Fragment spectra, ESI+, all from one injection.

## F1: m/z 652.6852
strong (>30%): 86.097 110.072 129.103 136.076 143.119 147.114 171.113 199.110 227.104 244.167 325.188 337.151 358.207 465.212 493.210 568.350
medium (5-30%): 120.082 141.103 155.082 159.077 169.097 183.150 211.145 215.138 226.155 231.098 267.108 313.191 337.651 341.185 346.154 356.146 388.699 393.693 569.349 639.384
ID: Fragments with one fitting formula: 159.077 C6H11N2O3+, 143.119 C7H15N2O+, 141.103 C7H13N2O+, 136.076 C8H10NO+, 120.082 C8H10N+, 110.072 C5H8N3+, 86.097 C5H12N+. Often a marker: 136.076 (tyrosine immonium), 120.082 (phenylalanine immonium), 110.072 (histidine immonium); isomers are possible. Retention time: 232 s.

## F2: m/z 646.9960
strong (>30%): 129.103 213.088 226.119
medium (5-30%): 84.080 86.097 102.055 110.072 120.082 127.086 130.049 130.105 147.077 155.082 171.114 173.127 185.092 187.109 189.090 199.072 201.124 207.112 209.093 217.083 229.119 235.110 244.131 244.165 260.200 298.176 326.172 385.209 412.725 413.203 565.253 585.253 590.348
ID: Fragments with one fitting formula: 171.114 C8H15N2O2+, 147.077 C5H11N2O3+, 129.103 C6H13N2O+, 120.082 C8H10N+, 102.055 C4H8NO2+, 86.097 C5H12N+, 84.080 C5H10N+. Often a marker: 120.082 (phenylalanine immonium), 86.097 (leucine or isoleucine immonium); isomers are possible. Retention time: 234 s.

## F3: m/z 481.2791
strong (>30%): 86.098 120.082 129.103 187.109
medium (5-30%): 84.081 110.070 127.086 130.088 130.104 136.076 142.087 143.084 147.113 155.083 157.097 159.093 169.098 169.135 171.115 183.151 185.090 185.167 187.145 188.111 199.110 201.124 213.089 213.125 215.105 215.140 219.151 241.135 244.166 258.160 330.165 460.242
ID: Fragments with one fitting formula: 169.135 C9H17N2O+, 147.113 C6H15N2O2+, 136.076 C8H10NO+, 129.103 C6H13N2O+, 120.082 C8H10N+, 86.098 C5H12N+, 84.081 C5H10N+. Often a marker: 136.076 (tyrosine immonium), 120.082 (phenylalanine immonium), 86.098 (leucine or isoleucine immonium); isomers are possible. Retention time: 234 s.

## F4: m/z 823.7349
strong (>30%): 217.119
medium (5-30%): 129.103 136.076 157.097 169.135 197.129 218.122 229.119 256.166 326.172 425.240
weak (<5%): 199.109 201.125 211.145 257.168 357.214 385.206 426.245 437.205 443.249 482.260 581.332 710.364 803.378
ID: Fragments with one fitting formula: 169.135 C9H17N2O+, 129.103 C6H13N2O+. Retention time: 237 s.

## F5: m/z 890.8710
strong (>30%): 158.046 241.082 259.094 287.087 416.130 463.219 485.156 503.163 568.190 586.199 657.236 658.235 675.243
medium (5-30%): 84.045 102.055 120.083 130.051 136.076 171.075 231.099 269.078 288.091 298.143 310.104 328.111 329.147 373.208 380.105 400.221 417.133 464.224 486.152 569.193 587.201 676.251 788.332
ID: Fragments with one fitting formula: 130.051 C5H8NO3+, 102.055 C4H8NO2+, 84.045 C4H6NO+. Retention time: 237 s.

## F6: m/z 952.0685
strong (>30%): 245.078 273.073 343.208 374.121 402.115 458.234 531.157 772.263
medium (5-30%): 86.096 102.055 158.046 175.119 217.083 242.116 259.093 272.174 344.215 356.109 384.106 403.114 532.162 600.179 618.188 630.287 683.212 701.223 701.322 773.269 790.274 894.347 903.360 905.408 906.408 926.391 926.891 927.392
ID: Fragments with one fitting formula: 102.055 C4H8NO2+, 86.096 C5H12N+. Retention time: 238 s.

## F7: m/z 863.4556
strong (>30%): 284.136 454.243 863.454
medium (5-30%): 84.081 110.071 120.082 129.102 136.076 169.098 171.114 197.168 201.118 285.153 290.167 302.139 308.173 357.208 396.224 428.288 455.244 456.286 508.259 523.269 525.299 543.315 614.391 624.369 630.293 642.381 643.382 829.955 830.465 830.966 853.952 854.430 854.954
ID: Fragments with one fitting formula: 110.071 C5H8N3+, 84.081 C5H10N+. Often a marker: 84.081 (lysine or pipecolate immonium); isomers are possible. Retention time: 246 s.

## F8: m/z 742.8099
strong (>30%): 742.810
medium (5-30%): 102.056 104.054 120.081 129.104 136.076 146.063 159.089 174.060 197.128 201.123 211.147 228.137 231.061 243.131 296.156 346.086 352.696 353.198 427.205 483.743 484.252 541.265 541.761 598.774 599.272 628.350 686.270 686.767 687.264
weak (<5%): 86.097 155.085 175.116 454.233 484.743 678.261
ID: Fragments with one fitting formula: 120.081 C8H10N+, 102.056 C4H8NO2+, 86.097 C5H12N+. Often a marker: 120.081 (phenylalanine immonium), 86.097 (leucine or isoleucine immonium); isomers are possible. Retention time: 247 s.

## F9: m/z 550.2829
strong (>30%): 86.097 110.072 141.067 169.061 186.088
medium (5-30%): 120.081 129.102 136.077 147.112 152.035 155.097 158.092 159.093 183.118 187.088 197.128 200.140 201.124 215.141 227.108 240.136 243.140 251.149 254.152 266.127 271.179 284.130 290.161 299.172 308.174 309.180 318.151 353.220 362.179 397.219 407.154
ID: Fragments with one fitting formula: 169.061 C7H9N2O3+, 159.093 C10H11N2+, 136.077 C8H10NO+, 120.081 C8H10N+, 110.072 C5H8N3+, 86.097 C5H12N+. Often a marker: 159.093 (tryptophan immonium), 136.077 (tyrosine immonium), 120.081 (phenylalanine immonium); isomers are possible. Retention time: 249 s.

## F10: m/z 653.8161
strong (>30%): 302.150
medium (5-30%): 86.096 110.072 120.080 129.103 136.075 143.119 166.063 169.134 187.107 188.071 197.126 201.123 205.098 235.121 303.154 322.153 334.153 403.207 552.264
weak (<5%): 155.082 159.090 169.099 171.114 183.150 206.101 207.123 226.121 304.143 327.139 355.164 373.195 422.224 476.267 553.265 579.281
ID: Fragments with one fitting formula: 143.119 C7H15N2O+, 129.103 C6H13N2O+, 110.072 C5H8N3+, 86.096 C5H12N+. Retention time: 249 s.

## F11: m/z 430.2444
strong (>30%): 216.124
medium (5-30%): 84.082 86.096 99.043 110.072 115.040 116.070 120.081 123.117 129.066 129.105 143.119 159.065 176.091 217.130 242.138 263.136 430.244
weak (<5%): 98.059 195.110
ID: Fragments with one fitting formula: 143.119 C7H15N2O+, 129.066 C5H9N2O2+, 123.117 C9H15+, 120.081 C8H10N+, 115.040 C5H7O3+, 110.072 C5H8N3+, 86.096 C5H12N+, 84.082 C5H10N+. Retention time: 252 s.

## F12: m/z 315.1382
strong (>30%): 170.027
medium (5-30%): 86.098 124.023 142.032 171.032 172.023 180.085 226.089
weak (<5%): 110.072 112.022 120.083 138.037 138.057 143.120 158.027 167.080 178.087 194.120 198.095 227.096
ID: Candidate ion formulas, none certain: C14H23N2O4S+ 0.12. Retention time: 255 s.

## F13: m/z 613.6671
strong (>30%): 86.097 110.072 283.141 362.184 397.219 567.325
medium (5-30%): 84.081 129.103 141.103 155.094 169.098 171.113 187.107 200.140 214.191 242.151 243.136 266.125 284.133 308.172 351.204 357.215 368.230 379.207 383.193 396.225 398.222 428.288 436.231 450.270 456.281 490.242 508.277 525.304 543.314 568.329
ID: Fragments with one fitting formula: 86.097 C5H12N+, 84.081 C5H10N+. Often a marker: 86.097 (leucine or isoleucine immonium), 84.081 (lysine or pipecolate immonium); isomers are possible. Retention time: 256 s.

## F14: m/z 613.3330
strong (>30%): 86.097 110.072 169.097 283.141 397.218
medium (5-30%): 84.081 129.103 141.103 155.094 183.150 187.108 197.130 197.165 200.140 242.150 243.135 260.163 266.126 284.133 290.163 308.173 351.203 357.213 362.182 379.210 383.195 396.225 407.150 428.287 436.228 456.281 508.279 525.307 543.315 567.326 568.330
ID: Fragments with one fitting formula: 141.103 C7H13N2O+, 129.103 C6H13N2O+, 110.072 C5H8N3+, 86.097 C5H12N+, 84.081 C5H10N+. Often a marker: 110.072 (histidine immonium), 86.097 (leucine or isoleucine immonium), 84.081 (lysine or pipecolate immonium); isomers are possible. Retention time: 258 s.

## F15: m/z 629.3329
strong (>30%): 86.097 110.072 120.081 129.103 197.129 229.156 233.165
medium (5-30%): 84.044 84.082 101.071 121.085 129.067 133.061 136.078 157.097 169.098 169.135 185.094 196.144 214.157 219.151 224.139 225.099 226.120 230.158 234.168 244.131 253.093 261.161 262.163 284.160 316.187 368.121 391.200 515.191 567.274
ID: Fragments with one fitting formula: 169.135 C9H17N2O+, 129.103 C6H13N2O+, 120.081 C8H10N+, 101.071 C4H9N2O+, 86.097 C5H12N+, 84.082 C5H10N+, 84.044 C4H6NO+. Often a marker: 120.081 (phenylalanine immonium), 86.097 (leucine or isoleucine immonium), 84.082 (lysine or pipecolate immonium); isomers are possible. Retention time: 260 s.

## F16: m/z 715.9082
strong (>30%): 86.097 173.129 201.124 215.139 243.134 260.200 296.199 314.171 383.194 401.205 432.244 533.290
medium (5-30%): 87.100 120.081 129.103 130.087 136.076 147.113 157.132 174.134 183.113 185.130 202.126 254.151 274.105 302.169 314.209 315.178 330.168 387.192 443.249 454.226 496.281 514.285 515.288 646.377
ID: Fragments with one fitting formula: 147.113 C6H15N2O2+, 120.081 C8H10N+, 86.097 C5H12N+. Often a marker: 86.097 (leucine or isoleucine immonium); isomers are possible. Retention time: 263 s.

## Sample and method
Species: Kyphosus
Mass spectrometer: maXis
Study design: Untargeted LC-MS/MS of digesta from gut subsections of Kyphosus fish (stomach, midgut, hindgut, pyloric caeca) to describe how gut metabolomes change along the gastrointestinal tract. The design is observational, with five fish sampled at several gut positions, paired with 16S microbiota profiling.
Run details: material: gut digesta; gut section: pyloric caeca; method: polar C18, ESI positive, DDA, maXis HD; extract: 50% MeOH/H2O
Title: Fishgut Samples from Kona June 2019
